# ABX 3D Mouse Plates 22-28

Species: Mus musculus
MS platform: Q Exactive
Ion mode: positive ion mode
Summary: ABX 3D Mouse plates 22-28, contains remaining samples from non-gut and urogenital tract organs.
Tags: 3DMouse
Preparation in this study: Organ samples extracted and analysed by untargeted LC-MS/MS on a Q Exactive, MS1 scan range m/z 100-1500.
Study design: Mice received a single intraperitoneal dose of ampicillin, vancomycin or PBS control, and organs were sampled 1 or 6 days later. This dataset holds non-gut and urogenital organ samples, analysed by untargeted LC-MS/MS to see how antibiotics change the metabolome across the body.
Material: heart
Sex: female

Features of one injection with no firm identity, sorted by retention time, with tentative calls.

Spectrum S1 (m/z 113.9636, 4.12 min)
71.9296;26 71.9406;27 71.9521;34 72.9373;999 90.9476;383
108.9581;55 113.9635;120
Reads as inorganic or metal-containing ion.

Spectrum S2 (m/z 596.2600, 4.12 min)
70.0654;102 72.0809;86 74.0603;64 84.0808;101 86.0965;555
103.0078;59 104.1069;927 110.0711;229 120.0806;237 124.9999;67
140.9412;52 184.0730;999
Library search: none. No formula scored well. Low-mass fragments fit 120.0806 C8H10N+, 110.0711 C5H8N3+, 104.1069 C5H14NO+, 86.0965 C5H12N+, 84.0808 C5H10N+, 74.0603 C3H8NO+, 72.0809 C4H10N+, 70.0654 C4H8N+.

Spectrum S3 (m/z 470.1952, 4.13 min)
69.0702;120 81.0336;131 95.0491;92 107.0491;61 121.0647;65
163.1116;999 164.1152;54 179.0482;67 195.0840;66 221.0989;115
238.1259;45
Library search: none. Formula candidates: C21H32N3O7S+ (100% of fragment height). Low-mass fragments fit 163.1116 C11H15O+, 121.0647 C8H9O+, 107.0491 C7H7O+, 95.0491 C6H7O+, 81.0336 C5H5O+, 69.0702 C5H9+.

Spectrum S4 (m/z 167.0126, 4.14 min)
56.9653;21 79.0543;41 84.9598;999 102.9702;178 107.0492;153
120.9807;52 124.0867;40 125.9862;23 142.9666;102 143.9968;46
Reads as inorganic or metal-containing ion.

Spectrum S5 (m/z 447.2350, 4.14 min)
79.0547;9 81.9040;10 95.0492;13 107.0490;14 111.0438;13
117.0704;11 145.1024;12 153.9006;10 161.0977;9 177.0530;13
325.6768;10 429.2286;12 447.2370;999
Tentative composition C23H36NaO7+.
Peak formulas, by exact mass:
- m/z 447.2370 C23H36NaO7+ precursor
- m/z 177.0530 C8H10NaO3+
- m/z 117.0704 C9H9+
- m/z 111.0438 C6H7O2+
- m/z 107.0490 C7H7O+
- m/z 95.0492 C6H7O+
- m/z 79.0547 C6H7+

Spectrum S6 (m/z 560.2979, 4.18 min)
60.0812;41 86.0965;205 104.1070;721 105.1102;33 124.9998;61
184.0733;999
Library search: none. Formula candidates: C27H47NO9P+ (84% of fragment height). The first would be C27H46NO9P as [M+H]+. Under C27H47NO9P+: assigned ions: 184.0733 C5H15NO4P+, 124.9998 C2H6O4P+, 104.1070 C5H14NO+, 86.0965 C5H12N+, 60.0812 C3H10N+.

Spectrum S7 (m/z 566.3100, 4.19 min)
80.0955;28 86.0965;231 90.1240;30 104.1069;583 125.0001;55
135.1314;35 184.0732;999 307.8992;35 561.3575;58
Tentative composition C26H49NO10P+.
Peak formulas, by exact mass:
- m/z 184.0732 C5H15NO4P+
- m/z 125.0001 C2H6O4P+
- m/z 104.1069 C5H14NO+
- m/z 86.0965 C5H12N+

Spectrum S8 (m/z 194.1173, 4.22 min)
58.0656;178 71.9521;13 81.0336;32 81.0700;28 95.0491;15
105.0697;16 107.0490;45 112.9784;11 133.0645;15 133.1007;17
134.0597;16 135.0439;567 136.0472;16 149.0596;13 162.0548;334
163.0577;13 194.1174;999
[M]+ of C11H16NO2; best candidate, uncertain: (4-carboxyphenyl)methyl-trimethylazanium, C[N+](C)(C)Cc1ccc(C(=O)O)cc1.
Ranked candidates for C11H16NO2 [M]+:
- 0.52 (4-carboxyphenyl)methyl-trimethylazanium, C[N+](C)(C)Cc1ccc(C(=O)O)cc1
- 0.06 (3-carboxyphenyl)methyl-trimethylazanium, C[N+](C)(C)Cc1cccc(C(=O)O)c1
- 0.42 not listed
Peak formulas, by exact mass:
- m/z 194.1174 C11H16NO2+ precursor
- m/z 135.0439 C8H7O2+ loss of C3H9N
- m/z 107.0490 C7H7O+ loss of C4H9NO
- m/z 81.0700 C6H9+
- m/z 81.0336 C5H5O+
- m/z 58.0656 C3H8N+
